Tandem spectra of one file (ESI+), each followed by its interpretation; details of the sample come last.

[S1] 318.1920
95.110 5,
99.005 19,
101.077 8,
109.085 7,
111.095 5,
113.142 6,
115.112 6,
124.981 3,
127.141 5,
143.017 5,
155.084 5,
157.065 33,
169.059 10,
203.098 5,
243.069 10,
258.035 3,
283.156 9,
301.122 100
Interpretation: Ion formula C15H28NO6+; adduct and structure open. This scan alone may not settle the call. Much of the strong signal is not assigned to this ion. Elutes at 2.9 min.

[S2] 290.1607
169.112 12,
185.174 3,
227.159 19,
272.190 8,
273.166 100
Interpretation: Ion formula C13H24NO6+; adduct and structure open. This scan alone may not settle the call. Much of the strong signal is not assigned to this ion. Elutes at 3.0 min.

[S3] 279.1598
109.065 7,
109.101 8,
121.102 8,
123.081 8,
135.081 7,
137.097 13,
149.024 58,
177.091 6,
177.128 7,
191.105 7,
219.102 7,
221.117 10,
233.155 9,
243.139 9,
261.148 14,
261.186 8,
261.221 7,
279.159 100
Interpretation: Likely formula C16H22O4 ([M+H]+, ion C16H23O4+). Elutes at 3.3 min.
Peak formulas, by exact mass: m/z 109.065 C7H9O+; m/z 109.101 C8H13+; m/z 121.102 C9H13+; m/z 123.081 C8H11O+; m/z 135.081 C9H11O+; m/z 137.097 C9H13O+; m/z 149.024 C8H5O3+; m/z 177.091 C11H13O2+; m/z 177.128 C12H17O+; m/z 191.105 C12H15O2+ loss of C4H8O2; m/z 219.102 C13H15O3+ loss of C3H8O; m/z 221.117 C13H17O3+ loss of C3H6O; m/z 233.155 C15H21O2+ loss of CH2O2; m/z 243.139 C16H19O2+ loss of 2 H2O; m/z 261.148 C16H21O3+ loss of H2O; m/z 279.159 C16H23O4+ precursor
Ranked candidates for C16H22O4 [M+H]+: 0.29 Dibutyl phthalate, CCCCOC(=O)c1ccccc1C(=O)OCCCC; 0.71 other

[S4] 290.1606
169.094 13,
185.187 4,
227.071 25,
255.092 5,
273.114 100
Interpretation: Tentative composition C13H24NO6+. This scan alone may not settle the call. Much of the strong signal is not assigned to this ion. Elutes at 3.5 min.

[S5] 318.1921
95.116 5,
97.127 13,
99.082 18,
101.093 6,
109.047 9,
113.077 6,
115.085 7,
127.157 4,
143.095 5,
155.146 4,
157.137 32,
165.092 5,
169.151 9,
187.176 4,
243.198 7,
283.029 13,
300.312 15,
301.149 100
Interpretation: Ion formula C15H28NO6+; adduct and structure open. This scan alone may not settle the call. Elutes at 3.5 min.

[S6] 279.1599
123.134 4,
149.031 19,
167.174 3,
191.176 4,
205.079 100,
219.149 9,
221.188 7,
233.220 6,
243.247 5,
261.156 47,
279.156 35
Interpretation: Ion formula C16H23O4+; adduct and structure open. This scan alone may not settle the call. Much of the strong signal is not assigned to this ion. Elutes at 3.7 min.

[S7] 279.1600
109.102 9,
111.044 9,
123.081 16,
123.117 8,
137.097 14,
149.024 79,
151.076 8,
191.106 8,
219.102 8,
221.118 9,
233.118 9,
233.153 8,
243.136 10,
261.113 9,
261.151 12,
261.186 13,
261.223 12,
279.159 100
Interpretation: Likely formula C16H22O4 ([M+H]+, ion C16H23O4+). Elutes at 4.1 min.
Peak formulas, by exact mass: m/z 109.102 C8H13+; m/z 111.044 C6H7O2+; m/z 123.081 C8H11O+; m/z 123.117 C9H15+; m/z 137.097 C9H13O+; m/z 149.024 C8H5O3+; m/z 151.076 C9H11O2+; m/z 191.106 C12H15O2+ loss of C4H8O2; m/z 219.102 C13H15O3+ loss of C3H8O; m/z 221.118 C13H17O3+ loss of C3H6O; m/z 233.118 C14H17O3+ loss of C2H6O; m/z 233.153 C15H21O2+ loss of CH2O2; m/z 243.136 C16H19O2+ loss of 2 H2O; m/z 261.151 C16H21O3+ loss of H2O; m/z 279.159 C16H23O4+ precursor
Ranked candidates for C16H22O4 [M+H]+: 0.16 Dibutyl phthalate, CCCCOC(=O)c1ccccc1C(=O)OCCCC; 0.06 Octyl hydrogen phthalate, CCCCCCCCOC(=O)c1ccccc1C(=O)O; 0.78 other

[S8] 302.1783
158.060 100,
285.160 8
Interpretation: Tentative formulas, best first: C15H28NO3S+ (56% of fragment height). Elutes at 4.2 min.

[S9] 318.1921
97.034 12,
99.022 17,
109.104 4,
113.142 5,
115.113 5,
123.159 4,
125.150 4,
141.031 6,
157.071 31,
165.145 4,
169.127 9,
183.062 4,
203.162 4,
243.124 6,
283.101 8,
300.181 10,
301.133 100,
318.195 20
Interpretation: Ion formula C15H28NO6+; adduct and structure open. This scan alone may not settle the call. Much of the strong signal is not assigned to this ion. Elutes at 4.4 min.

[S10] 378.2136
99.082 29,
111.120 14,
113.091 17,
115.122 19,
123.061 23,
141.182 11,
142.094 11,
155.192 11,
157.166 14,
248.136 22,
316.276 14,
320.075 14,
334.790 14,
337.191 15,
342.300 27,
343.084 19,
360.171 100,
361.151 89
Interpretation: Fragments with one fitting formula: 115.122 C6H15N2+, 99.082 C6H11O+. Elutes at 4.4 min.

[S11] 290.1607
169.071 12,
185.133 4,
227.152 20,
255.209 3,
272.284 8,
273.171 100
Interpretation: Ion formula C13H24NO6+; adduct and structure open. This scan alone may not settle the call. Much of the strong signal is not assigned to this ion. Elutes at 4.6 min.

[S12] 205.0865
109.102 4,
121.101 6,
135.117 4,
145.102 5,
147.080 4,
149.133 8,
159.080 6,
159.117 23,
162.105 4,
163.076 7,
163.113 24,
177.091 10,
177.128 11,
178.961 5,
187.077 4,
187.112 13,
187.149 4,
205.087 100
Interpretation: Tentative composition C12H13O3+. This scan alone may not settle the call. Elutes at 4.7 min.

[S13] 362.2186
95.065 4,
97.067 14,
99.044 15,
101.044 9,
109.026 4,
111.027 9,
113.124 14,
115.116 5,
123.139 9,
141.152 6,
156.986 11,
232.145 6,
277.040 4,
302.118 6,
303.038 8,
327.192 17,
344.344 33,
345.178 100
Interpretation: Ion formula C17H32NO7+; adduct and structure open. This scan alone may not settle the call. Elutes at 4.8 min.

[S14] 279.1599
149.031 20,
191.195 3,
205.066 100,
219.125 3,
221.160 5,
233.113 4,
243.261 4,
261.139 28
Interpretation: Ion formula C16H23O4+; adduct and structure open. This scan alone may not settle the call. Much of the strong signal is not assigned to this ion. Elutes at 5.1 min.

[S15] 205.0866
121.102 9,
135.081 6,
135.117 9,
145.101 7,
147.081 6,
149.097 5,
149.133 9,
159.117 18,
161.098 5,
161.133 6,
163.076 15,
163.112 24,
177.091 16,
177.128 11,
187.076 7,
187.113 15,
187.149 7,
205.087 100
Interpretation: Tentative composition C12H13O3+. Elutes at 5.2 min.

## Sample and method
Mass spectrometer: LTQ Velos ETD
Sample: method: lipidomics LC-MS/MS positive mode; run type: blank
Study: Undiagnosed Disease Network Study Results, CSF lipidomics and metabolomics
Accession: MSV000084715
